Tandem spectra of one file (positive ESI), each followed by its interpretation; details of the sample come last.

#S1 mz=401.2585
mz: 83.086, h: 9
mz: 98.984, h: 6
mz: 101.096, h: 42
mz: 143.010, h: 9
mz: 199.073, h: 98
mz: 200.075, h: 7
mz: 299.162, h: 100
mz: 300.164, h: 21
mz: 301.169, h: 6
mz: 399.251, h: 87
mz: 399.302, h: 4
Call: Tentatively Tri(butoxyethyl)phosphate, CCCCOCCOP(=O)(OCCOCCCC)OCCOCCCC (C18H39O7P, [M+H]+). What was isolated is the M+2 isotope of that ion. It comes off at 8.8 min.

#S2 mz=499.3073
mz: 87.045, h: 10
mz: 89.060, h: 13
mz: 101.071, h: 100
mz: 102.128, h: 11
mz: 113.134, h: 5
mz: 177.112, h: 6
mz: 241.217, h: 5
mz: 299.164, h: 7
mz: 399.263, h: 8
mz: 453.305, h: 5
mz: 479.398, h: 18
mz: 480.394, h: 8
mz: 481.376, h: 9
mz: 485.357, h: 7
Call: By mass alone: 102.128 C6H16N+, 101.071 C4H9N2O+, 89.060 C4H9O2+. No formula scored well. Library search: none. It comes off at 9.9 min.

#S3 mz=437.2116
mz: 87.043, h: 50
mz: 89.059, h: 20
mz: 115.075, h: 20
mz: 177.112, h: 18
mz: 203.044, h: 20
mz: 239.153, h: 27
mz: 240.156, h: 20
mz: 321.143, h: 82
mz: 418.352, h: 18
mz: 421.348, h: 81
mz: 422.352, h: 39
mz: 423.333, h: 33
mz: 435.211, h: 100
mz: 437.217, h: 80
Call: By mass alone: 115.075 C6H11O2+, 89.059 C4H9O2+, 87.043 C4H7O2+. Often a marker: 89.059 (polyethylene glycol unit); isomers are possible. No formula scored well. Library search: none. It comes off at 9.4 min.

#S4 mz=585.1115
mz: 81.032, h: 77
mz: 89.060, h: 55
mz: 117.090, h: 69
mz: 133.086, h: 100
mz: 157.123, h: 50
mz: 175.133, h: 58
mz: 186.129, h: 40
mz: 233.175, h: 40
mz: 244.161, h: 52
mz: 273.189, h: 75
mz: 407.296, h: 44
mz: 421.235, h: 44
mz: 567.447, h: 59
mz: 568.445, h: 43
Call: By mass alone: 157.123 C9H17O2+, 133.086 C6H13O3+, 89.060 C4H9O2+. Often a marker: 133.086 (polyethylene glycol unit), 89.060 (polyethylene glycol unit); isomers are possible. No formula scored well. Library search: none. It comes off at 9.2 min.

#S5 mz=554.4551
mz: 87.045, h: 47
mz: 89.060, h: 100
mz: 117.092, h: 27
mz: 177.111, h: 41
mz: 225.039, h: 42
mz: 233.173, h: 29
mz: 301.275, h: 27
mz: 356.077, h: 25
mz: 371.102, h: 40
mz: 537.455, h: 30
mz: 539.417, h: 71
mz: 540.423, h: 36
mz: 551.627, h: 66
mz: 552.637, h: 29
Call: By mass alone: 89.060 C4H9O2+. Often a marker: 89.060 (polyethylene glycol unit); isomers are possible. No formula scored well. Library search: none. It comes off at 8.9 min.

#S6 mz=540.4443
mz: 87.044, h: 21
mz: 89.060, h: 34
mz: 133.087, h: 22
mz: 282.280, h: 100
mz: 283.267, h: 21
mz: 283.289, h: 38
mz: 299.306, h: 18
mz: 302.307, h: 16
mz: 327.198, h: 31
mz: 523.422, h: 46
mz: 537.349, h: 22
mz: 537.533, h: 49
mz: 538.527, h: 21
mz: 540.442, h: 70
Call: By mass alone: 133.087 C6H13O3+, 89.060 C4H9O2+, 87.044 C4H7O2+. Often a marker: 133.087 (polyethylene glycol unit), 89.060 (polyethylene glycol unit); isomers are possible. No formula scored well. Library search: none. It comes off at 9.1 min.

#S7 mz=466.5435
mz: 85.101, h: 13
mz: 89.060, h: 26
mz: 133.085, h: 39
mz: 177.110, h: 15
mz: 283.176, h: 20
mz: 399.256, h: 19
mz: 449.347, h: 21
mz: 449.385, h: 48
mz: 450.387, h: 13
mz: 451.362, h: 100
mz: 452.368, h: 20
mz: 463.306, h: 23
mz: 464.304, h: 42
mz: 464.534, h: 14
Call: By mass alone: 89.060 C4H9O2+, 85.101 C6H13+. Often a marker: 89.060 (polyethylene glycol unit); isomers are possible. No formula scored well. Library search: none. It comes off at 9.8 min.

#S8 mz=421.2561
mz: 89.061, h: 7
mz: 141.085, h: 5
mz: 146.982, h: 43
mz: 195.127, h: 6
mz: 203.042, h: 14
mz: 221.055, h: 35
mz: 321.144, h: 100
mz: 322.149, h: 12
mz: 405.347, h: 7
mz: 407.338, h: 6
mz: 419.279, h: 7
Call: Tentative composition C20H33N6O4+. The call may need more than this one scan. It comes off at 9.6 min.
Candidates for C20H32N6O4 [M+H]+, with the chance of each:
  Val-Arg-Phe, CC(C)C(N)C(=O)NC(CCCN=C(N)N)C(=O)NC(Cc1ccccc1)C(=O)O: 0.30
  other: 0.70

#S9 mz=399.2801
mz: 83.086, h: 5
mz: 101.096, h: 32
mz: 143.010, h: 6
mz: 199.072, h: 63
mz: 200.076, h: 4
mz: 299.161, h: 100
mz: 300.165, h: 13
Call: Tentative composition C28H35N2+. A better scan would help confirm this. Much of the strong signal is not assigned to this ion. It comes off at 9.3 min.

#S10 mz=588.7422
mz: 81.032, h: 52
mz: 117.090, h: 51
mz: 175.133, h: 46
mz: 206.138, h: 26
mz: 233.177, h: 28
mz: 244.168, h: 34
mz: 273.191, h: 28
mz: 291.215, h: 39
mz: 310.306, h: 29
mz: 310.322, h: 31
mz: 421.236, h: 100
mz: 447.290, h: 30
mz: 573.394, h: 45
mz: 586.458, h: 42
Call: No formula scored well. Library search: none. It comes off at 9.2 min.

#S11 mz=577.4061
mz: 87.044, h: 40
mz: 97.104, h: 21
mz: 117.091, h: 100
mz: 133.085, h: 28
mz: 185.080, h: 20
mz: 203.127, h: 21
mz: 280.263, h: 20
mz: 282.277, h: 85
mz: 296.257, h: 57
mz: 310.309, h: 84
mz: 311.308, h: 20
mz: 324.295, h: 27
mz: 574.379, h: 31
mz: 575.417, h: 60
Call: By mass alone: 117.091 C6H13O2+, 87.044 C4H7O2+. No formula scored well. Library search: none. It comes off at 9.2 min.

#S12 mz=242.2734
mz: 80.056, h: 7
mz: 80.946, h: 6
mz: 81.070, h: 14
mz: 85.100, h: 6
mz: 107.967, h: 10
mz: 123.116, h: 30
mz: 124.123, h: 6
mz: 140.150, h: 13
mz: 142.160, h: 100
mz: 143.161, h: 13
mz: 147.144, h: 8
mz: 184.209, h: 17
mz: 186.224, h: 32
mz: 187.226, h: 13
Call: No formula scored well. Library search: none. It comes off at 9.9 min.

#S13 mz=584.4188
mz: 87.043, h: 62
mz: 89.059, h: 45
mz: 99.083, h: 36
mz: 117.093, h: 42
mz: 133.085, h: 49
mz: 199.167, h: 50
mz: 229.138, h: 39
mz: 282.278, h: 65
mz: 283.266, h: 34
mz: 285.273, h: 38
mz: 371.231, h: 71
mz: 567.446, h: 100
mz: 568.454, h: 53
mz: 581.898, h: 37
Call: By mass alone: 89.059 C4H9O2+, 87.043 C4H7O2+. Often a marker: 89.059 (polyethylene glycol unit); isomers are possible. No formula scored well. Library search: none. It comes off at 9.3 min.

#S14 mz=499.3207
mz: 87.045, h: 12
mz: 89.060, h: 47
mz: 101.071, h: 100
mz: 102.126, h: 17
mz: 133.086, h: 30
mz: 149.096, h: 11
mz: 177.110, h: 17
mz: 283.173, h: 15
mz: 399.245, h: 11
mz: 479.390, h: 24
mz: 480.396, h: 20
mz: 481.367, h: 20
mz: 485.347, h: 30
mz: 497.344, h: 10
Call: By mass alone: 133.086 C6H13O3+, 101.071 C4H9N2O+, 89.060 C4H9O2+. Often a marker: 133.086 (polyethylene glycol unit), 89.060 (polyethylene glycol unit); isomers are possible. No formula scored well. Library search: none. It comes off at 9.2 min.

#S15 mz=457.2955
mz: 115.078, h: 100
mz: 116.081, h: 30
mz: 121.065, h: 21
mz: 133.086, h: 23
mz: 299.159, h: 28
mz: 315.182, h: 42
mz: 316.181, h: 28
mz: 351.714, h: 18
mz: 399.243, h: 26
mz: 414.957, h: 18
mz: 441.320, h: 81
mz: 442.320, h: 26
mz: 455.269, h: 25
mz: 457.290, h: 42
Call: By mass alone: 133.086 C6H13O3+, 121.065 C8H9O+. Often a marker: 133.086 (polyethylene glycol unit); isomers are possible. No formula scored well. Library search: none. It comes off at 9.6 min.

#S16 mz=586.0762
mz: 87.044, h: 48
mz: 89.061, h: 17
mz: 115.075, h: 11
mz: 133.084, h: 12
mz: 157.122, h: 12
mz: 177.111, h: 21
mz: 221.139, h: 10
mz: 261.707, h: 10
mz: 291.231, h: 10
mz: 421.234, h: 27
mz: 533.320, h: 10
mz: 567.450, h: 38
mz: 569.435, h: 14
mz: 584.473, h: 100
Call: By mass alone: 157.122 C9H17O2+, 87.044 C4H7O2+. No formula scored well. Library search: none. It comes off at 9.4 min.

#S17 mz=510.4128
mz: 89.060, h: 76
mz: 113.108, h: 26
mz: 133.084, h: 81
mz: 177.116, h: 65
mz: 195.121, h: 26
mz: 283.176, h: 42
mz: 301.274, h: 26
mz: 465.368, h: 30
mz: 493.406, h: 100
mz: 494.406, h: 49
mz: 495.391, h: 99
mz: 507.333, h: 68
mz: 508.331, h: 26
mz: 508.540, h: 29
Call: By mass alone: 113.108 C6H13N2+, 89.060 C4H9O2+. Often a marker: 89.060 (polyethylene glycol unit); isomers are possible. No formula scored well. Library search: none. It comes off at 9.5 min.

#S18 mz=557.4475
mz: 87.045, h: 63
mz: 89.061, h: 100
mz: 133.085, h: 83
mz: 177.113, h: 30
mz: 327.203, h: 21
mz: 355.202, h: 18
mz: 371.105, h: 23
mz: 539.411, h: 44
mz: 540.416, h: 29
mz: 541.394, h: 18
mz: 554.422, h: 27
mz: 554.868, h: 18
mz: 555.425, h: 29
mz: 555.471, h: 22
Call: No formula scored well. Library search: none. It comes off at 9.0 min.

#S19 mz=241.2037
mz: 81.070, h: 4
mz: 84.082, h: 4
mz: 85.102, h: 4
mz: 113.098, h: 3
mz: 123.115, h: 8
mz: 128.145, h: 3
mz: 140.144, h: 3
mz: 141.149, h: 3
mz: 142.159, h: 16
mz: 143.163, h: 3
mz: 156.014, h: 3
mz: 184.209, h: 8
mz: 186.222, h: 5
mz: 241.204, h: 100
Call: By mass alone: 142.159 C9H20N+, 140.144 C9H18N+, 84.082 C5H10N+. Often a marker: 84.082 (lysine or pipecolate immonium); isomers are possible. No formula scored well. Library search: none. It comes off at 9.5 min.

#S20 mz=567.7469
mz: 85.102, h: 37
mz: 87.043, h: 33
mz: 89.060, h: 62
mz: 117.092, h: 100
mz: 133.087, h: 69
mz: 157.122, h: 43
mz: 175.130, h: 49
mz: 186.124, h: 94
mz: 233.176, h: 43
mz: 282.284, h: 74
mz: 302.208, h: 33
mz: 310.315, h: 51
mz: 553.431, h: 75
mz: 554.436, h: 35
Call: By mass alone: 133.087 C6H13O3+, 117.092 C6H13O2+, 89.060 C4H9O2+. Often a marker: 133.087 (polyethylene glycol unit), 89.060 (polyethylene glycol unit); isomers are possible. No formula scored well. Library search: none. It comes off at 8.9 min.

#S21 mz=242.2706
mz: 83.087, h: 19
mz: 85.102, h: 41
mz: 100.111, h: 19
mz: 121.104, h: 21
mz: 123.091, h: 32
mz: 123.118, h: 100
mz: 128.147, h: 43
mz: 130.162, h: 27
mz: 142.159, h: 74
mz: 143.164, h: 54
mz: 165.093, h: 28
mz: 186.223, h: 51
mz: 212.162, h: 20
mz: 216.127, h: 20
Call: No formula scored well. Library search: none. It comes off at 9.2 min.

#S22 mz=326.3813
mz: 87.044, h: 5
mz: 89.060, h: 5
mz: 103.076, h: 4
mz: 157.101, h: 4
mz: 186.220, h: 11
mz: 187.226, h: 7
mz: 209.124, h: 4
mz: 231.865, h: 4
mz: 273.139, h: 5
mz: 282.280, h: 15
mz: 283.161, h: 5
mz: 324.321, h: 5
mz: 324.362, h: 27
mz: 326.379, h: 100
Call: By mass alone: 103.076 C5H11O2+, 89.060 C4H9O2+, 87.044 C4H7O2+. Often a marker: 89.060 (polyethylene glycol unit); isomers are possible. No formula scored well. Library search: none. It comes off at 9.3 min.

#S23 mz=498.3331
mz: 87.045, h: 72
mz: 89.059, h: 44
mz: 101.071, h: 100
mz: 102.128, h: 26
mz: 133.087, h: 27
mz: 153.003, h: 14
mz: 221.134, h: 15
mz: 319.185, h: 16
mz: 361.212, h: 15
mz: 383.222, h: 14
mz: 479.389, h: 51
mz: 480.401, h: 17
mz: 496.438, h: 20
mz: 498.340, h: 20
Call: By mass alone: 101.071 C4H9N2O+, 89.059 C4H9O2+, 87.045 C4H7O2+. Often a marker: 89.059 (polyethylene glycol unit); isomers are possible. No formula scored well. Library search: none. It comes off at 9.0 min.

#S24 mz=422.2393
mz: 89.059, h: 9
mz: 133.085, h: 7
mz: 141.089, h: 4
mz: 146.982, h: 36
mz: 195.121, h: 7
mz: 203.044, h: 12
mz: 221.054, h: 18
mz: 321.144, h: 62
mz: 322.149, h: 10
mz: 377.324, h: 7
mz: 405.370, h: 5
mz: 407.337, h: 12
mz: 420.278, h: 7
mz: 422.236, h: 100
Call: By mass alone: 89.059 C4H9O2+. No formula scored well. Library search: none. It comes off at 9.3 min.

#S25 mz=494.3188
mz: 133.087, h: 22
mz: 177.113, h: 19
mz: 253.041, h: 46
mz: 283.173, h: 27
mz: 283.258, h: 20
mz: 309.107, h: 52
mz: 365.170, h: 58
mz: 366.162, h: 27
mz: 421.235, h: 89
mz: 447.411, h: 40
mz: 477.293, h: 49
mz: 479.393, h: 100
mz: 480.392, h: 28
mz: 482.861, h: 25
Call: Losses from the precursor: NH3 to 477.293. By mass alone: 133.087 C6H13O3+. Often a marker: 133.087 (polyethylene glycol unit); isomers are possible. No formula scored well. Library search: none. It comes off at 8.9 min.

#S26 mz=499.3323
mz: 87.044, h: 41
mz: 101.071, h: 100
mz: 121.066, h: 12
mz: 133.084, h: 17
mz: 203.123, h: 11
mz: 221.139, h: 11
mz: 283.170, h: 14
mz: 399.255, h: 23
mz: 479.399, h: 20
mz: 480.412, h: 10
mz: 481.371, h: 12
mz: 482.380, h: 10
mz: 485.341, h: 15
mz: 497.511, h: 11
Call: By mass alone: 101.071 C4H9N2O+, 87.044 C4H7O2+. No formula scored well. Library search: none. It comes off at 9.4 min.

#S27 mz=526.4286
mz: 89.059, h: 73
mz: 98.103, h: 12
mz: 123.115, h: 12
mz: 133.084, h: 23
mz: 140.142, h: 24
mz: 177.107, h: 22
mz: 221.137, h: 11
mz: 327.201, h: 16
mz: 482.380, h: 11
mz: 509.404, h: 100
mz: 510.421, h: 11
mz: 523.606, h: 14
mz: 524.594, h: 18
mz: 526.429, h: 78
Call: Tentative composition C27H60NO8+. The call may need more than this one scan. It comes off at 8.9 min.

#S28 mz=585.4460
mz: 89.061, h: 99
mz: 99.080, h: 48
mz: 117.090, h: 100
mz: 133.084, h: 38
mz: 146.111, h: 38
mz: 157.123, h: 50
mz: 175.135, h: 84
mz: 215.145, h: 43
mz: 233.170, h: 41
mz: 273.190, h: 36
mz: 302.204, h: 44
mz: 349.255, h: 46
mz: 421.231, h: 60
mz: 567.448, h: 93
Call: By mass alone: 157.123 C9H17O2+. No formula scored well. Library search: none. It comes off at 9.2 min.

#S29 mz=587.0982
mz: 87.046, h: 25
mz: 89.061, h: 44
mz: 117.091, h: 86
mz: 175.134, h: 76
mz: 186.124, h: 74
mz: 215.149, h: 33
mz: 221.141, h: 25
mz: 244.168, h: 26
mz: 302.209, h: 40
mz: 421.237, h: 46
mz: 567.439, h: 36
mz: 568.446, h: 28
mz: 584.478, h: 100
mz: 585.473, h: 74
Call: By mass alone: 117.091 C6H13O2+. No formula scored well. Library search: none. It comes off at 9.1 min.

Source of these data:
Instrument: maXis
Study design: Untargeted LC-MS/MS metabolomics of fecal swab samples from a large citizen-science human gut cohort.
Run type: blank
Study: AmericanGut3K dataset
